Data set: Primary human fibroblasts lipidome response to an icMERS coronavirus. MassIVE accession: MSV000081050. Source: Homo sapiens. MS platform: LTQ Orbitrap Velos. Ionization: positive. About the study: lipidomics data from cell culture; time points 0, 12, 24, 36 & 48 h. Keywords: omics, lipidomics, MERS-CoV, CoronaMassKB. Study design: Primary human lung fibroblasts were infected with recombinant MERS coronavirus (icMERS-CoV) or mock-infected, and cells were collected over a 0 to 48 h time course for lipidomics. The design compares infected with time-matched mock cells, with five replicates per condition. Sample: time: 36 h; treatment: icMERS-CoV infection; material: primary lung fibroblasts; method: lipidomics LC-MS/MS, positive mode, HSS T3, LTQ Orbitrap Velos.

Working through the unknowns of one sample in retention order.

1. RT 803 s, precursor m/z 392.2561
308.187   1000 (C17H26NO4+ (C4H8N2 lost))
307.185   605
306.181   203 (C16H24N3O3+ (C5H10O lost))
374.244   190 (C21H32N3O3+ (H2O lost))
Annotation: Best ion formula, uncertain: C21H34N3O4+. A better scan would help confirm this. (p = 0.72)

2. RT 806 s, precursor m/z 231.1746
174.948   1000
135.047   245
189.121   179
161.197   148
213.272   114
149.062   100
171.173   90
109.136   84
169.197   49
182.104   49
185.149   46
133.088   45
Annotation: Composition C16H23O+; not identified further. A better scan would help confirm this. Some main peaks are unassigned, so the spectrum may be mixed.

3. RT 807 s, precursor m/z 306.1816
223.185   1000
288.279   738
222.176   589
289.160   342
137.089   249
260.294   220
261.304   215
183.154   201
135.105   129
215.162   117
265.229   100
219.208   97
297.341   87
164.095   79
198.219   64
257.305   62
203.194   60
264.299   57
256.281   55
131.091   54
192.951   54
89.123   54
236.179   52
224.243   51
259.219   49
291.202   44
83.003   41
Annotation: Best ion formula, uncertain: C16H24N3O3+. A better scan would help confirm this. Some main peaks are unassigned, so the spectrum may be mixed.

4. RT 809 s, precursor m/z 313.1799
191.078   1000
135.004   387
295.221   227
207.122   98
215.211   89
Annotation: Composition C20H25O3+; not identified further. A better scan would help confirm this. Some main peaks are unassigned, so the spectrum may be mixed.

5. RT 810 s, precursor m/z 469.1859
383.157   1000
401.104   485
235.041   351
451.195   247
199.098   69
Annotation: Best ion formula, uncertain: C26H29O8+. A better scan would help confirm this. Some main peaks are unassigned, so the spectrum may be mixed.

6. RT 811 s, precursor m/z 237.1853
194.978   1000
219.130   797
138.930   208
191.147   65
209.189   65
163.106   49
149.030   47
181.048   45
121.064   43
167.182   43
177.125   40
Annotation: Best ion formula, uncertain: C15H25O2+. Some main peaks are unassigned, so the spectrum may be mixed.

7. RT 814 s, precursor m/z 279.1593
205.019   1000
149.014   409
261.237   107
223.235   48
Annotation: Composition C16H23O4+; not identified further. A better scan would help confirm this. Some main peaks are unassigned, so the spectrum may be mixed.

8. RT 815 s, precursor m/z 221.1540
203.144   1000 (C14H19O+ (H2O lost))
165.168   442
149.108   163
151.069   124
193.242   121
175.153   107
163.188   96
109.140   96
137.076   90
135.098   78
147.094   61
123.114   59
161.980   59
161.097   59 (C11H13O+ (C3H8O lost))
99.075   57
91.032   43
133.085   43
Annotation: Best ion formula, uncertain: C14H21O2+. (p = 0.88)

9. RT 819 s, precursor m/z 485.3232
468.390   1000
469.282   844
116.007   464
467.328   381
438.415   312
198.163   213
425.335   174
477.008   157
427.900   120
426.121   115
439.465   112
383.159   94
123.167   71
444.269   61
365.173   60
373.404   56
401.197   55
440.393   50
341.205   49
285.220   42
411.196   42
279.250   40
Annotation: Best ion formula, uncertain: C25H45N2O7+. A better scan would help confirm this. Some main peaks are unassigned, so the spectrum may be mixed.

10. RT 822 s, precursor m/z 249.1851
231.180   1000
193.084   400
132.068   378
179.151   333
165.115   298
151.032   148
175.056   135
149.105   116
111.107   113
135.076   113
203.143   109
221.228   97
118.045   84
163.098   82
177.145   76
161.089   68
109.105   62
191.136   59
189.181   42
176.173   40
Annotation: Composition C16H25O2+; not identified further. A better scan would help confirm this. Some main peaks are unassigned, so the spectrum may be mixed.

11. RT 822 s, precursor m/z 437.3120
392.254   1000 (C21H34N3O4+ (C2H7N lost))
308.197   827 (C16H26N3O3+)
374.244   478 (C21H32N3O3+ (C2H9NO lost))
Annotation: Best ion formula, uncertain: C23H41N4O4+. (p = 0.54)

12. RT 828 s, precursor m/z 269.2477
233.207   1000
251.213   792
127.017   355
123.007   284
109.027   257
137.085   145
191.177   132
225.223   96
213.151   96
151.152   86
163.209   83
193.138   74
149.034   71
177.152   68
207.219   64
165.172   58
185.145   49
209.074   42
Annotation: Composition C17H33O2+; not identified further. A better scan would help confirm this. Some main peaks are unassigned, so the spectrum may be mixed.

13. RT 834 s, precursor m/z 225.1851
225.185   1000 (C14H25O2+ precursor)
166.957   397
207.175   229 (C14H23O+ (H2O lost))
137.096   210 (C9H13O+ (C5H12O lost))
179.180   174 (C13H23+ (CH2O2 lost))
109.101   145 (C8H13+)
189.164   131 (C14H21+ (2 H2O lost))
105.033   106
123.117   83 (C9H15+)
95.085   71 (C7H11+)
137.133   42 (C10H17+ (C4H8O2 lost))
141.091   37 (C8H13O2+ (C6H12 lost))
183.138   33 (C11H19O2+ (C3H6 lost))
123.081   32 (C8H11O+)
184.968   27
121.101   26 (C9H13+)
151.112   25 (C10H15O+ (C4H10O lost))
149.134   18
165.127   18 (C11H17O+ (C3H8O lost))
127.076   18 (C7H11O2+ (C7H14 lost))
147.044   18
Annotation: Likely formula C14H24O2 ([M+H]+, ion C14H25O2+). (p = 0.94)

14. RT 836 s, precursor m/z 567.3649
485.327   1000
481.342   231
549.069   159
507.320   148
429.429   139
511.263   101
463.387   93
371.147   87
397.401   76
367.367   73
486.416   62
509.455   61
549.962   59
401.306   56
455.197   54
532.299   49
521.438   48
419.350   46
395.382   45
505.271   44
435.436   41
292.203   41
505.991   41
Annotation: Best ion formula, uncertain: C30H51N2O8+. A better scan would help confirm this.

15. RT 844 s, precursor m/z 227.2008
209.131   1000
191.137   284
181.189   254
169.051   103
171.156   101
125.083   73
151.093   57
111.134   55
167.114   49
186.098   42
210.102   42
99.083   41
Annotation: Composition C14H27O2+; not identified further. A better scan would help confirm this. Some main peaks are unassigned, so the spectrum may be mixed.
